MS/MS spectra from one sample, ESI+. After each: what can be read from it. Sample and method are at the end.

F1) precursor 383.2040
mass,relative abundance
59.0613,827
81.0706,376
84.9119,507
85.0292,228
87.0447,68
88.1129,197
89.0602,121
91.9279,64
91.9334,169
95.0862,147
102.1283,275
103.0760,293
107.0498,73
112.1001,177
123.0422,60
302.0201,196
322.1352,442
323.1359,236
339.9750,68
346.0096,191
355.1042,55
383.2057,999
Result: Best ion formula, uncertain: C18H32NaO7+. A better scan would help confirm this. It comes off at 1.8 min.

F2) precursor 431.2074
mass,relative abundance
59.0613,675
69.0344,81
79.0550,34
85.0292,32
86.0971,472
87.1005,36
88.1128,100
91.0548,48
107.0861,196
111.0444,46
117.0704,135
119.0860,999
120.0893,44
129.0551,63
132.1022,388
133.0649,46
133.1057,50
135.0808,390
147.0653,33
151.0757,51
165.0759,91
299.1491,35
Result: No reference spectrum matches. Candidate ion formulas, none certain: C25H27N4O3+ (score 0.26, explains 88%). Small ions: 119.0860 C9H11+, 117.0704 C9H9+, 107.0861 C8H11+, 88.1128 C5H14N+, 86.0971 C5H12N+, 59.0613 C2H7N2+. Often a marker: 86.0971 (leucine or isoleucine immonium); isomers are possible. It comes off at 1.8 min.

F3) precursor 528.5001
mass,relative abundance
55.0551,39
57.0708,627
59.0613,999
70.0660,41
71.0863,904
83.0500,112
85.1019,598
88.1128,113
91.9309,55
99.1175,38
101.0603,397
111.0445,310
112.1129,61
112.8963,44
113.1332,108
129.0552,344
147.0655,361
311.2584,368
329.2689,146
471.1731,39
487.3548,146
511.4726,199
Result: Likely formula C32H62O4 ([M+NH4]+, ion C32H66NO4+). Class: Fatty Acyls. It comes off at 1.8 min.
Annotated peaks: 57.0708 = C4H9+; 71.0863 = C5H11+; 83.0500 = C5H7O+; 85.1019 = C6H13+; 101.0603 = C5H9O2+; 111.0445 = C6H7O2+; 113.1332 = C8H17+; 129.0552 = C6H9O3+; 147.0655 = C6H11O4+; 329.2689 = C19H37O4+ (C13H29N lost); 511.4726 = C32H63O4+ (NH3 lost)
Structure candidates for C32H62O4 [M+NH4]+, most likely first: bis(11-methyldodecyl) hexanedioate, CC(C)CCCCCCCCCCOC(=O)CCCCC(=O)OCCCCCCCCCCC(C)C 0.16; ditridecyl hexanedioate, CCCCCCCCCCCCCOC(=O)CCCCC(=O)OCCCCCCCCCCCCC 0.12; other 0.72

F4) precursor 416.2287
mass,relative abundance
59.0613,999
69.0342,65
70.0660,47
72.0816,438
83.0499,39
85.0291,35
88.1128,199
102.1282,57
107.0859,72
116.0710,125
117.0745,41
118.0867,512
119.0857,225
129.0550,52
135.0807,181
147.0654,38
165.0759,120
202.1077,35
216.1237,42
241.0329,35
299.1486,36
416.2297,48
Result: Best ion formula, uncertain: C20H34NO8+. The call may need more than this one scan. It comes off at 1.8 min.
Annotated peaks: 69.0342 = C4H5O+; 107.0859 = C8H11+; 119.0857 = C9H11+; 129.0550 = C6H9O3+; 135.0807 = C9H11O+; 165.0759 = C6H13O5+; 216.1237 = C10H18NO4+; 416.2297 = C20H34NO8+ precursor

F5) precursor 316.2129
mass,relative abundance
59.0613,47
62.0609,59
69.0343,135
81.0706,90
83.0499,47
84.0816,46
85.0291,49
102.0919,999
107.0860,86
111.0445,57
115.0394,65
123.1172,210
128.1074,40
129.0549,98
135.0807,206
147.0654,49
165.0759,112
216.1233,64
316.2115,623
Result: Best ion formula, uncertain: C16H30NO5+. A better scan would help confirm this. It comes off at 1.8 min.
Annotated peaks: 62.0609 = C2H8NO+; 69.0343 = C4H5O+; 81.0706 = C6H9+; 83.0499 = C5H7O+; 84.0816 = C5H10N+; 85.0291 = C4H5O2+; 102.0919 = C5H12NO+; 107.0860 = C8H11+; 111.0445 = C6H7O2+; 115.0394 = C5H7O3+; 123.1172 = C9H15+ (C7H15NO5 lost); 128.1074 = C7H14NO+ (C9H16O4 lost); 129.0549 = C6H9O3+ (C10H21NO2 lost); 135.0807 = C9H11O+ (C7H19NO4 lost); 147.0654 = C6H11O4+ (C10H19NO lost); 165.0759 = C6H13O5+ (C10H17N lost); 216.1233 = C10H18NO4+ (C6H12O lost); 316.2115 = C16H30NO5+ precursor

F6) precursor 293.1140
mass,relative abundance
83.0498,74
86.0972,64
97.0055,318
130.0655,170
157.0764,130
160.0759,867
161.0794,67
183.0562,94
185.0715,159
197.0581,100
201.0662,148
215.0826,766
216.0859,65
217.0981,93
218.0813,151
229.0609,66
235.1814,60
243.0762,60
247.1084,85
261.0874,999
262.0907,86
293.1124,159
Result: Probably not a sample metabolite as such: calcium adduct ion, CaC11H22N2O3Na+. It comes off at 1.8 min.

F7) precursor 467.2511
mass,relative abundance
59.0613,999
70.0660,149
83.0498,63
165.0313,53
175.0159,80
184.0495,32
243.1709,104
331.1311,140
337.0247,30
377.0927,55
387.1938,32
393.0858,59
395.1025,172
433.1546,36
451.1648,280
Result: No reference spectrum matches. No formula scored well. Small ions: 70.0660 C4H8N+, 59.0613 C2H7N2+. It comes off at 1.8 min.

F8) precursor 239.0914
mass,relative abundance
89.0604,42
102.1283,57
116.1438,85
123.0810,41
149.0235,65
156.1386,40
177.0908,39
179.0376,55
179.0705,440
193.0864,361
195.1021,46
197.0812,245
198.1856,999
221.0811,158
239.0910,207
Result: Likely formula C12H14O5 ([M+H]+, ion C12H15O5+). It comes off at 1.8 min.
Annotated peaks: 89.0604 = C4H9O2+ (C8H6O3 lost); 123.0810 = C8H11O+ (C4H4O4 lost); 149.0235 = C8H5O3+ (C4H10O2 lost); 179.0705 = C10H11O3+ (C2H4O2 lost); 193.0864 = C11H13O3+ (CH2O2 lost); 195.1021 = C11H15O3+ (CO2 lost); 197.0812 = C10H13O4+ (C2H2O lost); 221.0811 = C12H13O4+ (H2O lost); 239.0910 = C12H15O5+ precursor

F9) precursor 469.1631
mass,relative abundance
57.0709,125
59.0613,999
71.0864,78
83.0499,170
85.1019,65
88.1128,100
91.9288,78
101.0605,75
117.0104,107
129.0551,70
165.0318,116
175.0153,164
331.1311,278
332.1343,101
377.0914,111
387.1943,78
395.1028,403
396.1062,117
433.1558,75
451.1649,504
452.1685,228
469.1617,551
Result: Best ion formula, uncertain: C24H30KO7+. This ion alone may not settle the call. Some main peaks are unassigned, so the spectrum may be mixed. It comes off at 1.8 min.

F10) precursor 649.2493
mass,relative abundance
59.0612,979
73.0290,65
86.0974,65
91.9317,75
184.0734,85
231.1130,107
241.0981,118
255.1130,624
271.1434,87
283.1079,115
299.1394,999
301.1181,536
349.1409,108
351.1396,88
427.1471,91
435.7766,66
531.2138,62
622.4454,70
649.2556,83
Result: Best ion formula, uncertain: C33H37N4O10+. It comes off at 1.8 min.
Annotated peaks: 59.0612 = C2H7N2+; 73.0290 = C3H5O2+; 86.0974 = C5H12N+; 184.0734 = C7H10N3O3+; 231.1130 = C13H15N2O2+; 241.0981 = C14H13N2O2+; 255.1130 = C15H15N2O2+; 283.1079 = C16H15N2O3+; 299.1394 = C17H19N2O3+; 349.1409 = C17H21N2O6+; 427.1471 = C17H23N4O9+; 649.2556 = C33H37N4O10+ precursor

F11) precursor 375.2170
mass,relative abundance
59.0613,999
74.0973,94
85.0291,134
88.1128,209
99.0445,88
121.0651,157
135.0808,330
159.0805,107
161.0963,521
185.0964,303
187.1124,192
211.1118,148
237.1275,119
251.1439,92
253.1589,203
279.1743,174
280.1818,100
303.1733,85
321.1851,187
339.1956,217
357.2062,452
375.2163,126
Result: Composition C22H31O5+; not identified further. Class: Steroids and steroid derivatives. It comes off at 1.9 min.
Annotated peaks: 85.0291 = C4H5O2+; 99.0445 = C5H7O2+; 121.0651 = C8H9O+; 135.0808 = C9H11O+; 159.0805 = C11H11O+; 161.0963 = C11H13O+; 185.0964 = C13H13O+ (C9H18O4 lost); 187.1124 = C13H15O+ (C9H16O4 lost); 211.1118 = C15H15O+ (C7H16O4 lost); 253.1589 = C18H21O+ (C4H10O4 lost); 279.1743 = C20H23O+ (C2H8O4 lost); 321.1851 = C22H25O2+ (3 H2O lost); 339.1956 = C22H27O3+ (2 H2O lost); 357.2062 = C22H29O4+ (H2O lost); 375.2163 = C22H31O5+ precursor

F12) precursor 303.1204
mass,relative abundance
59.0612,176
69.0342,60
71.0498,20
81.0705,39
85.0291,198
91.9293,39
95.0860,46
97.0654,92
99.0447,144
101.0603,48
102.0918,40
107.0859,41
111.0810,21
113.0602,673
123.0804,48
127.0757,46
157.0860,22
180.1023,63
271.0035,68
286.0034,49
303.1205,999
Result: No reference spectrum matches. No formula scored well. Small ions: 107.0859 C8H11+, 95.0860 C7H11+, 85.0291 C4H5O2+, 81.0705 C6H9+, 59.0612 C2H7N2+. It comes off at 1.9 min.

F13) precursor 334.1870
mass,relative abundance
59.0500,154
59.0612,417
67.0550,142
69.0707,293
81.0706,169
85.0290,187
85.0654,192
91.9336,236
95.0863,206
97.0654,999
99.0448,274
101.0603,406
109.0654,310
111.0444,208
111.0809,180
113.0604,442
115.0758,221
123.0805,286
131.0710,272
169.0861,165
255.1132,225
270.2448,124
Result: Composition C15H28NO7+; not identified further. A better scan would help confirm this. It comes off at 1.9 min.
Annotated peaks: 59.0500 = C3H7O+; 67.0550 = C5H7+; 69.0707 = C5H9+; 81.0706 = C6H9+; 85.0290 = C4H5O2+; 85.0654 = C5H9O+; 95.0863 = C7H11+; 97.0654 = C6H9O+; 99.0448 = C5H7O2+; 101.0603 = C5H9O2+; 109.0654 = C7H9O+; 111.0444 = C6H7O2+; 111.0809 = C7H11O+; 113.0604 = C6H9O2+; 115.0758 = C6H11O2+; 123.0805 = C8H11O+; 131.0710 = C6H11O3+; 169.0861 = C9H13O3+ (C6H15NO4 lost)

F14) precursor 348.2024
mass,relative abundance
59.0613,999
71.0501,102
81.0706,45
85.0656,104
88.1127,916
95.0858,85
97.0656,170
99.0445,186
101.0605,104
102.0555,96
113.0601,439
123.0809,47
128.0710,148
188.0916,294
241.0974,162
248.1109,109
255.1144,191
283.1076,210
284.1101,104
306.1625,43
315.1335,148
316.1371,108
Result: Best ion formula, uncertain: C16H30NO7+. A better scan would help confirm this. It comes off at 1.9 min.
Annotated peaks: 71.0501 = C4H7O+; 81.0706 = C6H9+; 85.0656 = C5H9O+; 95.0858 = C7H11+; 97.0656 = C6H9O+; 99.0445 = C5H7O2+; 101.0605 = C5H9O2+; 113.0601 = C6H9O2+; 123.0809 = C8H11O+; 188.0916 = C8H14NO4+ (C8H16O3 lost)

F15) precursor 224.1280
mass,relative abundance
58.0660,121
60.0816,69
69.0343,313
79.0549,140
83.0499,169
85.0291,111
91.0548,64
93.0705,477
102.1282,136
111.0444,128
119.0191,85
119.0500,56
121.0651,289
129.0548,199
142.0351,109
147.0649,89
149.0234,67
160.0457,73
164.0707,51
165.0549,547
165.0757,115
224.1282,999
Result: Best ion formula, uncertain: C12H18NO3+. It comes off at 1.9 min.
Annotated peaks: 58.0660 = C3H8N+ (C9H10O3 lost); 60.0816 = C3H10N+ (C9H8O3 lost); 69.0343 = C4H5O+ (C8H13NO2 lost); 79.0549 = C6H7+ (C6H11NO3 lost); 83.0499 = C5H7O+ (C7H11NO2 lost); 85.0291 = C4H5O2+ (C8H13NO lost); 91.0548 = C7H7+ (C5H11NO3 lost); 93.0705 = C7H9+ (C5H9NO3 lost); 111.0444 = C6H7O2+ (C6H11NO lost); 119.0500 = C8H7O+ (C4H11NO2 lost); 121.0651 = C8H9O+ (C4H9NO2 lost); 129.0548 = C6H9O3+ (C6H9N lost); 164.0707 = C9H10NO2+ (C3H8O lost); 165.0549 = C9H9O3+ (C3H9N lost); 224.1282 = C12H18NO3+ precursor

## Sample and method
Source: Homo sapiens
Mass spectrometer: Q-Exactive
Preparation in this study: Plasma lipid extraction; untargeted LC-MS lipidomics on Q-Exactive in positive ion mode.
Method: positive mode LC-MS, Q-Exactive
Material: plasma
Clinical group: early-stage lung cancer
Data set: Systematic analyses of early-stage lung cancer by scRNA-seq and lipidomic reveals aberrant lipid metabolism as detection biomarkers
